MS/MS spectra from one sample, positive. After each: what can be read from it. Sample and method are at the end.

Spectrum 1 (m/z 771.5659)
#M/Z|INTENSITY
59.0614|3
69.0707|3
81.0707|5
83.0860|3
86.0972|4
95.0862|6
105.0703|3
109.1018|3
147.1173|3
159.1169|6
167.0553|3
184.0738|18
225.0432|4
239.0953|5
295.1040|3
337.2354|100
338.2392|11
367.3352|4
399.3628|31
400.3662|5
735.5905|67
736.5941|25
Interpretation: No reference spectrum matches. No confident formula. Precursor loses HCl to 735.5905. Fragments with one fitting formula: 95.0862 C7H11+. tR 14.4 min.

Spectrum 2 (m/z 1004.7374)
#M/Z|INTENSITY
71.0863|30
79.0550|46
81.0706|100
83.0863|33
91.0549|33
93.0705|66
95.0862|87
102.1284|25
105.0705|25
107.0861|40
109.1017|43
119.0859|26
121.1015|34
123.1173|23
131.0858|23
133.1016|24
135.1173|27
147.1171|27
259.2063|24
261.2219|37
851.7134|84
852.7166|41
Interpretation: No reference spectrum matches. No confident formula. Fragments with one fitting formula: 135.1173 C10H15+, 133.1016 C10H13+, 131.0858 C10H11+, 123.1173 C9H15+, 121.1015 C9H13+, 119.0859 C9H11+, 109.1017 C8H13+, 107.0861 C8H11+, 105.0705 C8H9+, 102.1284 C6H16N+, 95.0862 C7H11+, 93.0705 C7H9+, 91.0549 C7H7+, 83.0863 C6H11+, 81.0706 C6H9+, 79.0550 C6H7+, 71.0863 C5H11+. tR 14.5 min.

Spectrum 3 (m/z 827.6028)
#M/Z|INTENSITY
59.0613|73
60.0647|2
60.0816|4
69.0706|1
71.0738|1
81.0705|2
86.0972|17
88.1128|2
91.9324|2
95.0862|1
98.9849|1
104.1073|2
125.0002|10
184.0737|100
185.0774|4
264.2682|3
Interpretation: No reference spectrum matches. No confident formula. Fragments with one fitting formula: 86.0972 C5H12N+, 59.0613 C2H7N2+. tR 14.5 min.

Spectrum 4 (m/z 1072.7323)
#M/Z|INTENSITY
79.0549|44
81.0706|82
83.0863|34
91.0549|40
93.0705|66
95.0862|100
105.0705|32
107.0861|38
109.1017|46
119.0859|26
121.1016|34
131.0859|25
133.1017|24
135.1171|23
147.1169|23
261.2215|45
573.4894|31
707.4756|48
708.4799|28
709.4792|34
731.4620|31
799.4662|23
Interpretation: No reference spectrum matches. No confident formula. Fragments with one fitting formula: 135.1171 C10H15+, 133.1017 C10H13+, 131.0859 C10H11+, 121.1016 C9H13+, 119.0859 C9H11+, 109.1017 C8H13+, 107.0861 C8H11+, 105.0705 C8H9+, 95.0862 C7H11+, 93.0705 C7H9+, 91.0549 C7H7+, 83.0863 C6H11+, 81.0706 C6H9+, 79.0549 C6H7+. tR 14.5 min.

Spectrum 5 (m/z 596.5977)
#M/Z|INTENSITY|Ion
57.0708|18|C4H9+
70.0660|8|C4H8N+
71.0863|24|C5H11+
81.0706|8|C6H9+
83.0862|10|C6H11+
85.1019|14|C6H13+
88.0764|18|C4H10NO+
88.1127|25|C5H14N+
95.0861|13|C7H11+
97.1018|6|C7H13+
102.0920|12|C5H12NO+
109.1017|7|C8H13+
283.2636|53|C18H35O2+
284.2666|6|
311.2949|10|C20H39O2+
312.3267|11|C20H42NO+
313.2739|17|C19H37O3+
340.3579|59|C22H46NO+
341.3054|14|C21H41O3+
341.3611|7|
579.5357|43|
596.5984|100|precursor
Interpretation: Tentative composition C38H78NO3+. A better scan would help confirm this. tR 14.5 min.
Ranked candidates for C38H77NO3 [M+H]+: N-dotriacontyl-5,6-dihydroxyhexanamide, CCCCCCCCCCCCCCCCCCCCCCCCCCCCCCCCNC(=O)CCCC(O)CO 0.05; N-(16,18-dihydroxyoctadecyl)icosanamide, CCCCCCCCCCCCCCCCCCCC(=O)NCCCCCCCCCCCCCCCC(O)CCO 0.05; none of these 0.90

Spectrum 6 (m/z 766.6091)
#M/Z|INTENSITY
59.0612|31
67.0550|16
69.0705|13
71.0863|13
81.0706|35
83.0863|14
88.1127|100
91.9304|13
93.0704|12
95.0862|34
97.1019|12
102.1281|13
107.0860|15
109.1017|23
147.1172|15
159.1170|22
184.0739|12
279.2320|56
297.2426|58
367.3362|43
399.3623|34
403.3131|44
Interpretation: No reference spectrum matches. No confident formula. Fragments with one fitting formula: 147.1172 C11H15+, 109.1017 C8H13+, 107.0860 C8H11+, 102.1281 C6H16N+, 97.1019 C7H13+, 95.0862 C7H11+, 93.0704 C7H9+, 88.1127 C5H14N+, 83.0863 C6H11+, 81.0706 C6H9+, 71.0863 C5H11+, 69.0705 C5H9+, 67.0550 C5H7+, 59.0612 C2H7N2+. tR 14.5 min.

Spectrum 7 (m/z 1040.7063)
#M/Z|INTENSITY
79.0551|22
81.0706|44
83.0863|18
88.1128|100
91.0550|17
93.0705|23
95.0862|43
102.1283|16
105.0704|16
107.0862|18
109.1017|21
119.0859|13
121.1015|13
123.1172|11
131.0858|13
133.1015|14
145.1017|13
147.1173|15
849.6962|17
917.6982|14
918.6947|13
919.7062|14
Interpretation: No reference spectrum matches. No confident formula. Fragments with one fitting formula: 147.1173 C11H15+, 145.1017 C11H13+, 133.1015 C10H13+, 131.0858 C10H11+, 123.1172 C9H15+, 121.1015 C9H13+, 119.0859 C9H11+, 109.1017 C8H13+, 107.0862 C8H11+, 105.0704 C8H9+, 102.1283 C6H16N+, 95.0862 C7H11+, 93.0705 C7H9+, 91.0550 C7H7+, 88.1128 C5H14N+, 83.0863 C6H11+, 81.0706 C6H9+, 79.0551 C6H7+. tR 14.5 min.

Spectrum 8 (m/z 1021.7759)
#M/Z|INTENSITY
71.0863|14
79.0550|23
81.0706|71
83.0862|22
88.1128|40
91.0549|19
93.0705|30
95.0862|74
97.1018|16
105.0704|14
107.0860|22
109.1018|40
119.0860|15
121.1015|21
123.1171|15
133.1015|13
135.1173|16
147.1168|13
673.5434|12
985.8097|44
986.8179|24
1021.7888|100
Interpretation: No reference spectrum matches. No confident formula. Precursor loses HCl to 985.8097. Fragments with one fitting formula: 135.1173 C10H15+, 133.1015 C10H13+, 123.1171 C9H15+, 121.1015 C9H13+, 119.0860 C9H11+, 109.1018 C8H13+, 107.0860 C8H11+, 105.0704 C8H9+, 97.1018 C7H13+, 95.0862 C7H11+, 93.0705 C7H9+, 91.0549 C7H7+, 88.1128 C5H14N+, 83.0862 C6H11+, 81.0706 C6H9+, 79.0550 C6H7+, 71.0863 C5H11+. tR 14.5 min.

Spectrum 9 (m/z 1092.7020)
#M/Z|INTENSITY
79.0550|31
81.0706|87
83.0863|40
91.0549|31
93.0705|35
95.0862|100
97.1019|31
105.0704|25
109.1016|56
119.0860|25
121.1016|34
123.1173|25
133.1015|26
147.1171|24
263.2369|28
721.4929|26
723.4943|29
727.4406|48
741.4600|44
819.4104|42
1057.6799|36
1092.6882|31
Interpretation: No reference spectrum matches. No confident formula. Fragments with one fitting formula: 133.1015 C10H13+, 123.1173 C9H15+, 121.1016 C9H13+, 119.0860 C9H11+, 109.1016 C8H13+, 105.0704 C8H9+, 97.1019 C7H13+, 95.0862 C7H11+, 93.0705 C7H9+, 91.0549 C7H7+, 83.0863 C6H11+, 81.0706 C6H9+, 79.0550 C6H7+. tR 14.5 min.

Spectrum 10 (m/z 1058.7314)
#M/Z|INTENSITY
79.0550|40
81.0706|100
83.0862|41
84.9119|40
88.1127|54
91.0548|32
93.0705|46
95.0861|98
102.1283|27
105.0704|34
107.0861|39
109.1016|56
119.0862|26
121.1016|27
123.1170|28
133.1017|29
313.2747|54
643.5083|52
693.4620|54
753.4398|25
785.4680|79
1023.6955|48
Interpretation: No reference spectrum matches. No confident formula. Precursor loses H2O + NH3 to 1023.6955. Fragments with one fitting formula: 133.1017 C10H13+, 123.1170 C9H15+, 121.1016 C9H13+, 119.0862 C9H11+, 109.1016 C8H13+, 107.0861 C8H11+, 105.0704 C8H9+, 102.1283 C6H16N+, 95.0861 C7H11+, 93.0705 C7H9+, 91.0548 C7H7+, 88.1127 C5H14N+, 83.0862 C6H11+, 81.0706 C6H9+, 79.0550 C6H7+. tR 14.5 min.

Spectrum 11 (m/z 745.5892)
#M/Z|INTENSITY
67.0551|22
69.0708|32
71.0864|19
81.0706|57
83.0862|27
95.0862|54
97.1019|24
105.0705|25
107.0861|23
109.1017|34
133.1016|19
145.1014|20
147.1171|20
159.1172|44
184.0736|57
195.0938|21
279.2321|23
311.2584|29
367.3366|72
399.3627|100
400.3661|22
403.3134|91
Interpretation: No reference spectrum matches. No confident formula. Fragments with one fitting formula: 159.1172 C12H15+, 147.1171 C11H15+, 133.1016 C10H13+, 109.1017 C8H13+, 107.0861 C8H11+, 105.0705 C8H9+, 97.1019 C7H13+, 95.0862 C7H11+, 83.0862 C6H11+, 81.0706 C6H9+, 71.0864 C5H11+, 69.0708 C5H9+, 67.0551 C5H7+. tR 14.5 min.

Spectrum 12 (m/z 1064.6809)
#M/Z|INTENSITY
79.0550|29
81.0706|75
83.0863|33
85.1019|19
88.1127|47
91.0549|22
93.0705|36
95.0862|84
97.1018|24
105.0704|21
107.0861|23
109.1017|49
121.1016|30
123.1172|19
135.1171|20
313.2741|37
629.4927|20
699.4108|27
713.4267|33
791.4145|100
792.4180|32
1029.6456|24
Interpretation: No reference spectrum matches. No confident formula. Precursor loses H2O + NH3 to 1029.6456. Fragments with one fitting formula: 123.1172 C9H15+, 121.1016 C9H13+, 109.1017 C8H13+, 107.0861 C8H11+, 105.0704 C8H9+, 97.1018 C7H13+, 95.0862 C7H11+, 93.0705 C7H9+, 91.0549 C7H7+, 88.1127 C5H14N+, 85.1019 C6H13+, 83.0863 C6H11+, 81.0706 C6H9+, 79.0550 C6H7+. tR 14.5 min.

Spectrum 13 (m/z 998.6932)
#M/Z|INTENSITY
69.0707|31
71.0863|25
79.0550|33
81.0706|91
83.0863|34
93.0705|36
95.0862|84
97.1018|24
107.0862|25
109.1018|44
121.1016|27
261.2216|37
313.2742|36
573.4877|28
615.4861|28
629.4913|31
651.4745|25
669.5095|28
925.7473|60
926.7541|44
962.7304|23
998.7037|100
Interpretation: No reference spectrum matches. No confident formula. Fragments with one fitting formula: 121.1016 C9H13+, 109.1018 C8H13+, 107.0862 C8H11+, 97.1018 C7H13+, 95.0862 C7H11+, 93.0705 C7H9+, 83.0863 C6H11+, 81.0706 C6H9+, 79.0550 C6H7+, 71.0863 C5H11+, 69.0707 C5H9+. tR 14.6 min.

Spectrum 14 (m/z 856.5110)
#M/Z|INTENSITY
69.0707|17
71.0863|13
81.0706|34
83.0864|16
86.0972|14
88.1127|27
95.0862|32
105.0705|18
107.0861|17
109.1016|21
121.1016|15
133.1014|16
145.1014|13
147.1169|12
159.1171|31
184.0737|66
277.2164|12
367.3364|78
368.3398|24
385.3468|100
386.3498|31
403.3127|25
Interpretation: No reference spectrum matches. No confident formula. Fragments with one fitting formula: 121.1016 C9H13+, 109.1016 C8H13+, 107.0861 C8H11+, 105.0705 C8H9+, 95.0862 C7H11+, 88.1127 C5H14N+, 86.0972 C5H12N+, 83.0864 C6H11+, 81.0706 C6H9+, 71.0863 C5H11+, 69.0707 C5H9+. tR 14.6 min.

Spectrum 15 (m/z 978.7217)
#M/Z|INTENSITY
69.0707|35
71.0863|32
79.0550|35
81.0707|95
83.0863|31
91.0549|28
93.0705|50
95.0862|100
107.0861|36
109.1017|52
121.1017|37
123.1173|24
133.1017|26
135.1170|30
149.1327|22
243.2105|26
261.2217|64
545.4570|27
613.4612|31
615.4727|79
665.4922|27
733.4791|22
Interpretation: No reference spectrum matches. No confident formula. Fragments with one fitting formula: 133.1017 C10H13+, 123.1173 C9H15+, 121.1017 C9H13+, 109.1017 C8H13+, 107.0861 C8H11+, 95.0862 C7H11+, 93.0705 C7H9+, 91.0549 C7H7+, 83.0863 C6H11+, 81.0707 C6H9+, 79.0550 C6H7+, 71.0863 C5H11+, 69.0707 C5H9+. tR 14.6 min.

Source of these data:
Organism: Homo sapiens
MS platform: Q-Exactive
Preparation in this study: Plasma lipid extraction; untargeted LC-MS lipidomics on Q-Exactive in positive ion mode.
Method: positive mode LC-MS, Q-Exactive
Clinical group: early-stage lung cancer
Material: plasma
Data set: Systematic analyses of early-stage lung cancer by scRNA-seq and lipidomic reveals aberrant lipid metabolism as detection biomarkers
